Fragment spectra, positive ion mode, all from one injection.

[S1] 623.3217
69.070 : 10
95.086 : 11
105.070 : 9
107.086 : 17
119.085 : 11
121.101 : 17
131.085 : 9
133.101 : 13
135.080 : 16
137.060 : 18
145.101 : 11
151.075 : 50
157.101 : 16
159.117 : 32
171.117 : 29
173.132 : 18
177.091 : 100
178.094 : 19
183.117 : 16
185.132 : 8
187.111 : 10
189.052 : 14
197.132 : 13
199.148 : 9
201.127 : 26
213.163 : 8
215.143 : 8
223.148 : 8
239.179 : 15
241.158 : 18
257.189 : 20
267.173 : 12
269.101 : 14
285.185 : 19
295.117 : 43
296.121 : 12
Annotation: Fragments with one fitting formula: 173.132 C13H17+, 171.117 C13H15+, 159.117 C12H15+, 157.101 C12H13+, 145.101 C11H13+, 131.085 C10H11+, 119.085 C9H11+, 107.086 C8H11+, 105.070 C8H9+, 95.086 C7H11+, 69.070 C5H9+. No confident formula. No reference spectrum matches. Elutes at 3.1 min.

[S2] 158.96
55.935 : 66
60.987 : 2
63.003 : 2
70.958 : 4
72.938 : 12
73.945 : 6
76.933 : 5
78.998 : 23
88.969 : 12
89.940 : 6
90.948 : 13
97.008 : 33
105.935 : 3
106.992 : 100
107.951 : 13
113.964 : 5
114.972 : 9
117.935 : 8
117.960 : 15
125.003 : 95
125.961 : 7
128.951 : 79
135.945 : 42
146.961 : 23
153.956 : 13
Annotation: Reads as inorganic or metal-containing ion. Elutes at 3.1 min.

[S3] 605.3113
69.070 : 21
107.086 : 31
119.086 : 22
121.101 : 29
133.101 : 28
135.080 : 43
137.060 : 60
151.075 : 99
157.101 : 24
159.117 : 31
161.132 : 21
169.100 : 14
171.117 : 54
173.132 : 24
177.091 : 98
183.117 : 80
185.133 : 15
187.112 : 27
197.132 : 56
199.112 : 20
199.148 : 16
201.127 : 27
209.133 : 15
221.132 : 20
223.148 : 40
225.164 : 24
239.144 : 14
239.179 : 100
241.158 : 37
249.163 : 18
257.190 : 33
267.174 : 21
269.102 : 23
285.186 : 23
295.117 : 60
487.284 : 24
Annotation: Fragments with one fitting formula: 173.132 C13H17+, 171.117 C13H15+, 161.132 C12H17+, 159.117 C12H15+, 157.101 C12H13+, 119.086 C9H11+, 107.086 C8H11+, 69.070 C5H9+. No confident formula. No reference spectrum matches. Elutes at 3.1 min.

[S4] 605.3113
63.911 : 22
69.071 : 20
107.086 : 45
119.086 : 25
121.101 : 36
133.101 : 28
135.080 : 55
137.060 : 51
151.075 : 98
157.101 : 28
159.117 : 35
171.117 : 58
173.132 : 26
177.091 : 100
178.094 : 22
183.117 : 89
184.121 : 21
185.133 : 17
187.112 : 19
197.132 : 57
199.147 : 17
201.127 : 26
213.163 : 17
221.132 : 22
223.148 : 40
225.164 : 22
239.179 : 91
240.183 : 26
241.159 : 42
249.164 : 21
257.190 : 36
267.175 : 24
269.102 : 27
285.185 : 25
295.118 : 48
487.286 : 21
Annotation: Fragments with one fitting formula: 173.132 C13H17+, 171.117 C13H15+, 159.117 C12H15+, 157.101 C12H13+, 119.086 C9H11+, 107.086 C8H11+, 69.071 C5H9+. No confident formula. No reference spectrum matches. Elutes at 3.1 min.

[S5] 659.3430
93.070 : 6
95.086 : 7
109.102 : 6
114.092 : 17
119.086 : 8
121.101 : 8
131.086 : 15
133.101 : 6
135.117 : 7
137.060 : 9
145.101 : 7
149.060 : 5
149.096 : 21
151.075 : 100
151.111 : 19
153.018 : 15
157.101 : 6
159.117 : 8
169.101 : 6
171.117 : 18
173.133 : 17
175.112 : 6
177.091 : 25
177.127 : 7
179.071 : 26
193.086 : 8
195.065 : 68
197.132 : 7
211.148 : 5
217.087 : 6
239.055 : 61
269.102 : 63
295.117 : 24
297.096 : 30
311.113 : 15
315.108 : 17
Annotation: Fragments with one fitting formula: 173.133 C13H17+, 171.117 C13H15+, 169.101 C13H13+, 159.117 C12H15+, 157.101 C12H13+, 145.101 C11H13+, 135.117 C10H15+, 131.086 C10H11+, 119.086 C9H11+, 114.092 C6H12NO+, 109.102 C8H13+, 95.086 C7H11+, 93.070 C7H9+. No confident formula. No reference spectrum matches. Elutes at 3.2 min.

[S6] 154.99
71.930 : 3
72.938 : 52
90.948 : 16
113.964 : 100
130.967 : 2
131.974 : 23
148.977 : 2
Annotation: Reads as inorganic or metal-containing ion. Elutes at 3.2 min.

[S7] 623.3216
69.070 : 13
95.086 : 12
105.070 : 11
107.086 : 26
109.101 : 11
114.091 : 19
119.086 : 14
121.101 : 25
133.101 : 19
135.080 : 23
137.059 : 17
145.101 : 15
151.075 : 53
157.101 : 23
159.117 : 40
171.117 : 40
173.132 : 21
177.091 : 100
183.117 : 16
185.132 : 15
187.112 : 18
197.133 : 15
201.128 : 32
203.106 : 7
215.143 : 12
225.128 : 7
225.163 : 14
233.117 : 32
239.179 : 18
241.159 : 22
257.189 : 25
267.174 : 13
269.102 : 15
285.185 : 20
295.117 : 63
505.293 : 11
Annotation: Fragments with one fitting formula: 173.132 C13H17+, 171.117 C13H15+, 159.117 C12H15+, 157.101 C12H13+, 145.101 C11H13+, 119.086 C9H11+, 114.091 C6H12NO+, 109.101 C8H13+, 107.086 C8H11+, 105.070 C8H9+, 95.086 C7H11+, 69.070 C5H9+. No confident formula. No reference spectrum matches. Elutes at 3.2 min.

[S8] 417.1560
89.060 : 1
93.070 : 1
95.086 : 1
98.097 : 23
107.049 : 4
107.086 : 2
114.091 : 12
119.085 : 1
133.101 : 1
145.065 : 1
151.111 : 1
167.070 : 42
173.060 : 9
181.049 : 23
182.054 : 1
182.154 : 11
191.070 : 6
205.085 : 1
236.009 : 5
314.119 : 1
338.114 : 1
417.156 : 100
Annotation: Fragments with one fitting formula: 114.091 C6H12NO+, 107.049 C7H7O+, 98.097 C6H12N+. No confident formula. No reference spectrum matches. Elutes at 3.2 min.

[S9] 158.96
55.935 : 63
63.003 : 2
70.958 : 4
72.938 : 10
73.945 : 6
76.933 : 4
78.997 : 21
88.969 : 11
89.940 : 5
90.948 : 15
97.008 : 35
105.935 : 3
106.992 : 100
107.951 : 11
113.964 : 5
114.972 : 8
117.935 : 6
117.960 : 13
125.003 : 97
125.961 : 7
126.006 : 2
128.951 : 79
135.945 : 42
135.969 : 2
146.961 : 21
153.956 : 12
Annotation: Reads as inorganic or metal-containing ion. Elutes at 3.2 min.

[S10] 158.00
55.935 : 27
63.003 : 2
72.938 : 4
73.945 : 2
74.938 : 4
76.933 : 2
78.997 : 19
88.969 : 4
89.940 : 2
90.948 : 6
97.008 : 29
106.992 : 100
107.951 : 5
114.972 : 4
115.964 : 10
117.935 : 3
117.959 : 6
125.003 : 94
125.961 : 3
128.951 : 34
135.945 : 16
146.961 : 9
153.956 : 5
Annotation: Reads as inorganic or metal-containing ion. Elutes at 3.2 min.

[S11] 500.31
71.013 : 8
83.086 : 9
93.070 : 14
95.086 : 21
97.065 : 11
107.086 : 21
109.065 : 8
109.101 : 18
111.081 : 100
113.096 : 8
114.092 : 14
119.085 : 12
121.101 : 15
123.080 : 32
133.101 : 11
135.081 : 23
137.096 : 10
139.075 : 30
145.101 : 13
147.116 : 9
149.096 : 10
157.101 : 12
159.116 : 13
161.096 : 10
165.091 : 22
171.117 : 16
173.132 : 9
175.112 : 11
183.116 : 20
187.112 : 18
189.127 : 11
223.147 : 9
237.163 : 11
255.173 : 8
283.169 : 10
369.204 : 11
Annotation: Composition C30H43O6+; not identified further. Likely class: Steroids and steroid derivatives. What was isolated is the M+1 isotope of that ion. Elutes at 3.2 min.

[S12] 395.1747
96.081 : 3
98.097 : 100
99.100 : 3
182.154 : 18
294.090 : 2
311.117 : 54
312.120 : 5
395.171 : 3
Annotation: Fragments with one fitting formula: 98.097 C6H12N+. No confident formula. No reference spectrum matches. Elutes at 3.2 min.

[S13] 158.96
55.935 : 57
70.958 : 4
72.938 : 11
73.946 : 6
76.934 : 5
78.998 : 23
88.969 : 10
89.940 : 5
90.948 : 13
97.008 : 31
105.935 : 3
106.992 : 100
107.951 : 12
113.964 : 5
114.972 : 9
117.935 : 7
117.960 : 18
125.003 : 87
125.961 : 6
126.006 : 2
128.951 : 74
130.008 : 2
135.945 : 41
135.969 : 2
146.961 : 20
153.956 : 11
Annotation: Reads as inorganic or metal-containing ion. Elutes at 3.3 min.

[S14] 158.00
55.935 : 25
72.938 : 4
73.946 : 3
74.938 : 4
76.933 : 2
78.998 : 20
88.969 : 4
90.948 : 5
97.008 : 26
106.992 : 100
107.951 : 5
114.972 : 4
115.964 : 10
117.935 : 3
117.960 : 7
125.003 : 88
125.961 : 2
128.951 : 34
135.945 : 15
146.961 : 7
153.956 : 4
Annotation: Reads as inorganic or metal-containing ion. Elutes at 3.3 min.

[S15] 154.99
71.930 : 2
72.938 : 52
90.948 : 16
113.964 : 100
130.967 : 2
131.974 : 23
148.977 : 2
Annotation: Reads as inorganic or metal-containing ion. Elutes at 3.3 min.

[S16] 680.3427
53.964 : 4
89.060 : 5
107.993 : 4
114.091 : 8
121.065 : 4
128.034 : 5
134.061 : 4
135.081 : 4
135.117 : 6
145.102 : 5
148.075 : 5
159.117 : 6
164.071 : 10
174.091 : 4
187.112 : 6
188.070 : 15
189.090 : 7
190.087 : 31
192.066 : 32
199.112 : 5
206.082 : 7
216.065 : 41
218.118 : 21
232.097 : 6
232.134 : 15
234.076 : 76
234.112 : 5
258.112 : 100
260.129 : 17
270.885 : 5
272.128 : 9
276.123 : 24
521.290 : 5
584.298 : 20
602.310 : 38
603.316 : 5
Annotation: Fragments with one fitting formula: 159.117 C12H15+, 135.117 C10H15+, 128.034 C5H6NO3+, 114.091 C6H12NO+, 89.060 C4H9O2+. No confident formula. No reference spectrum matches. Elutes at 3.3 min.

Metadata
Source: Euphorbiaceae
Mass spectrometer: Q-Exactive Plus
Preparation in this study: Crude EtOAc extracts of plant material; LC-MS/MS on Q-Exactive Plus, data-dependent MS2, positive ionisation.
Sample metadata: setting: New Caledonia; method: Q-Exactive Plus, ddMS2, positive mode; material: plant crude extract; extract: ethyl acetate
Dataset: New Caledonian Euphorbiaceae part2
